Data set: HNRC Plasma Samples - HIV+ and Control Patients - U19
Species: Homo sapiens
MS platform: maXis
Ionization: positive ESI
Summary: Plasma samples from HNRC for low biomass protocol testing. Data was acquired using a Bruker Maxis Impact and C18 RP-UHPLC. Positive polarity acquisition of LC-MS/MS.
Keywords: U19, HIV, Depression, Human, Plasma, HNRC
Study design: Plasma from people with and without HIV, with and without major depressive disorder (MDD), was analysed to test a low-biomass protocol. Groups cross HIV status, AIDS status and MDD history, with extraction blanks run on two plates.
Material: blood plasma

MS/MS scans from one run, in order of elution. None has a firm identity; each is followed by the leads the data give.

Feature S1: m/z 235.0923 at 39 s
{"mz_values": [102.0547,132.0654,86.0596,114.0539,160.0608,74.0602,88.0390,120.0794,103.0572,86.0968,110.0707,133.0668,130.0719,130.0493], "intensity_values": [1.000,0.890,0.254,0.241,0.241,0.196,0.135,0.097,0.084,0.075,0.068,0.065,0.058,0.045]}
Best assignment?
[M+H]+ of C8H14N2O6; best candidate, uncertain: Ethylenediaminetriacetic acid, O=C(O)CNCCN(CC(=O)O)CC(=O)O. Class: Carboxylic acids and derivatives.
Annotated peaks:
74.0602 = C3H8NO+ (C5H7NO5 lost)
86.0596 = C4H8NO+ (C4H7NO5 lost)
86.0968 = C5H12N+ (C3H3NO6 lost)
88.0390 = C3H6NO2+ (C5H9NO4 lost)
102.0547 = C4H8NO2+ (C4H7NO4 lost)
114.0539 = C5H8NO2+ (C3H7NO4 lost)
130.0493 = C5H8NO3+ (C3H7NO3 lost)
132.0654 = C5H10NO3+ (C3H5NO3 lost)
160.0608 = C6H10NO4+ (C2H5NO2 lost)
Ranked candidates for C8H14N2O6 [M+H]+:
Ethylenediaminetriacetic acid, O=C(O)CNCCN(CC(=O)O)CC(=O)O: 0.64
none of these: 0.36

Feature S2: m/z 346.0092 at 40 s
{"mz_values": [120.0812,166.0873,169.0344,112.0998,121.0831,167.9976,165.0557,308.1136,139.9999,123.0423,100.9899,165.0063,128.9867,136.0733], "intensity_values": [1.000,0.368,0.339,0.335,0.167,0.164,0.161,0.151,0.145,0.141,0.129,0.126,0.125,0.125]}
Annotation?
Fragments with one fitting formula: 120.0812 C8H10N+. Often a marker: 120.0812 (phenylalanine immonium); isomers are possible. Formula: undetermined. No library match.

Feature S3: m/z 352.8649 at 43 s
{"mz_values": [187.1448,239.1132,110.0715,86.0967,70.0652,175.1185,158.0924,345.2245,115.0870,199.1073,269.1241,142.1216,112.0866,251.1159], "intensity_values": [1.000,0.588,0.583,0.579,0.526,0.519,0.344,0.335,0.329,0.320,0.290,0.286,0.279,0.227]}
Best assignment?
Fragments with one fitting formula: 115.0870 C5H11N2O+, 112.0866 C5H10N3+, 110.0715 C5H8N3+, 86.0967 C5H12N+, 70.0652 C4H8N+. Often a marker: 110.0715 (histidine immonium), 86.0967 (leucine or isoleucine immonium), 70.0652 (proline immonium); isomers are possible. Formula: undetermined. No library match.

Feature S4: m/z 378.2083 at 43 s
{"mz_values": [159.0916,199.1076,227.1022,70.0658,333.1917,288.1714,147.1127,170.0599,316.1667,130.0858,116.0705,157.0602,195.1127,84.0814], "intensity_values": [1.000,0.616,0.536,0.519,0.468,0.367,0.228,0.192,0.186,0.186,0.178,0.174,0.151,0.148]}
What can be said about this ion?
Fragments with one fitting formula: 159.0916 C10H11N2+, 157.0602 C6H9N2O3+, 147.1127 C6H15N2O2+, 130.0858 C6H12NO2+, 116.0705 C5H10NO2+, 84.0814 C5H10N+. Often a marker: 159.0916 (tryptophan immonium); isomers are possible. Formula: undetermined. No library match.

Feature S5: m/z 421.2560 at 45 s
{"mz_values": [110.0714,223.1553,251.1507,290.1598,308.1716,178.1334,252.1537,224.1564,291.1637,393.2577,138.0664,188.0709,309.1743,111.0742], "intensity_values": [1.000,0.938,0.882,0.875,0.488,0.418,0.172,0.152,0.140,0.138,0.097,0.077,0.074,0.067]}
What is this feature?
Fragments with one fitting formula: 138.0664 C6H8N3O+, 110.0714 C5H8N3+. Often a marker: 110.0714 (histidine immonium); isomers are possible. Formula candidates: C20H33N6O4+ 0.13. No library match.

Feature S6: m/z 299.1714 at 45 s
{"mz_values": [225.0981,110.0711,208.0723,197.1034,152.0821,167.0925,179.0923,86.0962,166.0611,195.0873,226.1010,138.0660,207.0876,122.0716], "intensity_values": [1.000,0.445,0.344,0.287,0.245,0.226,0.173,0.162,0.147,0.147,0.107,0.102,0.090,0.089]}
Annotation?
Ion formula probably C13H23N4O4+.
Annotated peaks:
86.0962 = C5H12N+
110.0711 = C5H8N3+ (C8H15NO4 lost)
122.0716 = C6H8N3+ (C7H15NO4 lost)
138.0660 = C6H8N3O+ (C7H15NO3 lost)
152.0821 = C7H10N3O+ (C6H13NO3 lost)
166.0611 = C7H8N3O2+ (C6H15NO2 lost)
167.0925 = C7H11N4O+ (C6H12O3 lost)
179.0923 = C8H11N4O+ (C5H12O3 lost)
195.0873 = C8H11N4O2+ (C5H12O2 lost)
197.1034 = C8H13N4O2+ (C5H10O2 lost)
208.0723 = C11H12O4+•
225.0981 = C9H13N4O3+ (C4H10O lost)

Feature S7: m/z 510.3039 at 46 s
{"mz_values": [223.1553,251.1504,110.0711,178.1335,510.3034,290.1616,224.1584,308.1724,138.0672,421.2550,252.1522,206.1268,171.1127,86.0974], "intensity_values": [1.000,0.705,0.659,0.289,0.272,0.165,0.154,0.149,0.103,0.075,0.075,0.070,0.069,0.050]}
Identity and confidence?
Tentatively CC(C)CC(NC(=O)CNC(=O)C(CC(C)C)NC(=O)C(N)Cc1cnc[nH]1)C(=O)NC(C)C(=O)O or a related isomer (C23H39N7O6, [M+H]+). Class: Polypeptides.
Annotated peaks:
110.0711 = C5H8N3+
138.0672 = C8H10O2+•
171.1127 = C8H15N2O2+
178.1335 = C10H16N3+
223.1553 = C11H19N4O+
251.1504 = C12H19N4O2+
290.1616 = C14H20N5O2+
308.1724 = C14H22N5O3+
421.2550 = C20H33N6O4+ (C3H7NO2 lost)
510.3034 = C23H40N7O6+ (precursor)
Ranked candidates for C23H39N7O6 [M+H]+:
CC(C)CC(NC(=O)CNC(=O)C(CC(C)C)NC(=O)C(N)Cc1cnc[nH]1)C(=O)NC(C)C(=O)O: 0.32
CCC(C)C(NC(=O)C(N)Cc1cnc[nH]1)C(=O)NCC(=O)NC(CC(C)C)C(=O)NC(C)C(=O)O (in silico): 0.03
none of these: 0.65

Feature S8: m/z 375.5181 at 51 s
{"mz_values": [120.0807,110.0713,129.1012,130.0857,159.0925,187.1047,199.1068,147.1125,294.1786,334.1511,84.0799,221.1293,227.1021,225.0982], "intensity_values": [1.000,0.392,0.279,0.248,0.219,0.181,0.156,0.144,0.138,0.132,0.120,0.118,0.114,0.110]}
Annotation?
Fragments with one fitting formula: 147.1125 C6H15N2O2+, 120.0807 C8H10N+, 110.0713 C5H8N3+. Often a marker: 120.0807 (phenylalanine immonium), 110.0713 (histidine immonium); isomers are possible. Formula: undetermined. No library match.
